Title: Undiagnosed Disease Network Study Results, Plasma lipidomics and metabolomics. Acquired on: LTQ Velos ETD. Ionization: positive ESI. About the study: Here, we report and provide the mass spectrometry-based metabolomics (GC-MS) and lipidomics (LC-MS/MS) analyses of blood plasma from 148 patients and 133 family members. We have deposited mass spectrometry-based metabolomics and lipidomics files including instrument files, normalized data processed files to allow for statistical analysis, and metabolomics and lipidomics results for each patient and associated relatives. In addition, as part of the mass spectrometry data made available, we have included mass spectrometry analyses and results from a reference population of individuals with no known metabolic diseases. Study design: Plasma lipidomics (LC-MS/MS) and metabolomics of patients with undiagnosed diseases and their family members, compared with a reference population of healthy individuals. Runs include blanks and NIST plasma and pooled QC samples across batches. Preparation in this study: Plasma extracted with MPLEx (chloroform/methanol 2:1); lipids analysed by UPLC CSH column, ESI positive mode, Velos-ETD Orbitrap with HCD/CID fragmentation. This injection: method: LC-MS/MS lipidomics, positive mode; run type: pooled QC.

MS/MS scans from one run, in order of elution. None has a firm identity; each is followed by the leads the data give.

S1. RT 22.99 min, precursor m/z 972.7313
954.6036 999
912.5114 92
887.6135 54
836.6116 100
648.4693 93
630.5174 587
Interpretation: Tentative composition C54H102NO13+. A better scan would help confirm this.

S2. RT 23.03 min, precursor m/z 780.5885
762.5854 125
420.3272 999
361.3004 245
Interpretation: Tentative composition C45H83NO7P+. Estimated probability 0.85.

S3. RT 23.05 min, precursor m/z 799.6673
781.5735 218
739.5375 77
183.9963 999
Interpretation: The ion is C46H92N2O6P+. A better scan would help confirm this.

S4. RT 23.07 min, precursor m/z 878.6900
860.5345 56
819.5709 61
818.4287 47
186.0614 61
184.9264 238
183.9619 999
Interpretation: Tentative composition C52H95NO7P+. The selected precursor is its M+2 isotope peak.

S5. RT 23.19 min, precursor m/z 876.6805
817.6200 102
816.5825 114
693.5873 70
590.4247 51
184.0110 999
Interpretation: Tentative composition C52H95NO7P+. A better scan would help confirm this. Much of the strong signal is not assigned to this ion.

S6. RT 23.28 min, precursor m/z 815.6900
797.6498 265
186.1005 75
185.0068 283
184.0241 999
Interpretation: Tentative composition C47H94N2O6P+. The selected precursor is its M+2 isotope peak.

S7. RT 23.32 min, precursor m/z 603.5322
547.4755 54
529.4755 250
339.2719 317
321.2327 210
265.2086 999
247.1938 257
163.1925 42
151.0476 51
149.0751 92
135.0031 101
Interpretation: The ion is C39H71O4+. A better scan would help confirm this. Much of the strong signal is not assigned to this ion.

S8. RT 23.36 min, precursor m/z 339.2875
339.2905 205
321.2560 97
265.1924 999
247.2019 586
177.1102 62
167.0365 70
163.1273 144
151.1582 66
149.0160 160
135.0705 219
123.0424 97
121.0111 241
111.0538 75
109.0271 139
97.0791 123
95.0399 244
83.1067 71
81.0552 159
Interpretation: The ion is C21H39O3+. A better scan would help confirm this. Much of the strong signal is not assigned to this ion.

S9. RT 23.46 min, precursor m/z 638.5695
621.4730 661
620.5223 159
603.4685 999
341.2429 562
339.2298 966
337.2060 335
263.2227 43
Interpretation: Tentative composition C39H76NO5+. A better scan would help confirm this. Much of the strong signal is not assigned to this ion.

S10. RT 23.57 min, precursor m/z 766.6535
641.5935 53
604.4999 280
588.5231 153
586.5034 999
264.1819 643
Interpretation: The ion is C46H88NO7+. A better scan would help confirm this.

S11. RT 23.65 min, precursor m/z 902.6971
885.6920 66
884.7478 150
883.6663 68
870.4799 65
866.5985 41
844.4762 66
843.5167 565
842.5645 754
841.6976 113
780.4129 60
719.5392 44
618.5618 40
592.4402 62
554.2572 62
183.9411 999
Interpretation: Tentative composition C54H97NO7P+. A better scan would help confirm this. Much of the strong signal is not assigned to this ion.

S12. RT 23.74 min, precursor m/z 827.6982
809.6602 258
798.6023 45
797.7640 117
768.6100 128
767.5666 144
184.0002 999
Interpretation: Tentatively the lipid SM 43:2;O2 (C48H95N2O6P, [M+H]+). A better scan would help confirm this. Estimated probability 0.68.

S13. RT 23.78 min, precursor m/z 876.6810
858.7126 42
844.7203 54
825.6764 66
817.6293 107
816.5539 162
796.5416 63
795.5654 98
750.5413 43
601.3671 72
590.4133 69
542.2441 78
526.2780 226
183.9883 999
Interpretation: Tentative composition C52H95NO7P+. A better scan would help confirm this.

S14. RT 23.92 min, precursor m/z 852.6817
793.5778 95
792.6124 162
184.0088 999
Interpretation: The ion is C50H95NO7P+. A better scan would help confirm this.

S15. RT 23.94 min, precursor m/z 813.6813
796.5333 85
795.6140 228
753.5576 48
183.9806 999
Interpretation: Tentative composition C47H94N2O6P+. A better scan would help confirm this.

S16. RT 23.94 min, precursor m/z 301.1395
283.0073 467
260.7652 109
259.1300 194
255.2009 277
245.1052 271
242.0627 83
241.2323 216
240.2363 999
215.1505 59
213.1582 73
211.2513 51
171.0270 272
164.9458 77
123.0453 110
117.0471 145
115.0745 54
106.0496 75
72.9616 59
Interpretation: Mass differences fit C2H2O to 259.1300. Low-mass fragments fit 106.0496 C3H8NO3+.

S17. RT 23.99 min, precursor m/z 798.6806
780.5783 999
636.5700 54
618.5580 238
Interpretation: The ion is C47H92NO8+. A better scan would help confirm this.

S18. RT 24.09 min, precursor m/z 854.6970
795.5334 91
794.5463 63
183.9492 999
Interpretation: Tentative composition C50H97NO7P+. A better scan would help confirm this. Much of the strong signal is not assigned to this ion.

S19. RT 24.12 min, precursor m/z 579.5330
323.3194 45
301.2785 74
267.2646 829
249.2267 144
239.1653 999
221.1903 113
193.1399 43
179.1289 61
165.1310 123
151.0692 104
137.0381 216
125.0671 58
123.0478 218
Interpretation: The ion is C37H71O4+. A better scan would help confirm this.

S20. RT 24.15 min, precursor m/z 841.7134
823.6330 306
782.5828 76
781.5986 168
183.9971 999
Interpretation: Tentative composition C49H98N2O6P+. A better scan would help confirm this. Much of the strong signal is not assigned to this ion.

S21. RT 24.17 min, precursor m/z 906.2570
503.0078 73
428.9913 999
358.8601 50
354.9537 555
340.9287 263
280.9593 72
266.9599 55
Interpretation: Reads as siloxane background ion. A better scan would help confirm this. Estimated probability 0.93.

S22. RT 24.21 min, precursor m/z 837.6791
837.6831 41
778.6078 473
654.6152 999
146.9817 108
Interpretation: Mass differences fit C3H9N to 778.6078. Probably SM 42:1;O2, C47H95N2O6P, as [M+Na]+. Estimated probability 0.83.

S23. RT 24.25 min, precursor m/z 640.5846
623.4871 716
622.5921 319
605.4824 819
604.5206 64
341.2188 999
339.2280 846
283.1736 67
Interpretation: Tentative composition C39H78NO5+. Much of the strong signal is not assigned to this ion.

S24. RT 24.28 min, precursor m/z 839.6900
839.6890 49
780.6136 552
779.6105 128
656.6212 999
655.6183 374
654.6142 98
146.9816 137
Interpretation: Tentatively the lipid SM 42:1;O2 (C47H95N2O6P, [M+Na]+). The selected precursor is its M+2 isotope peak. Estimated probability 0.52.

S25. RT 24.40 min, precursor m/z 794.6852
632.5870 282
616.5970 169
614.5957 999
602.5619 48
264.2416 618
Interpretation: The ion is C48H92NO7+. A better scan would help confirm this.
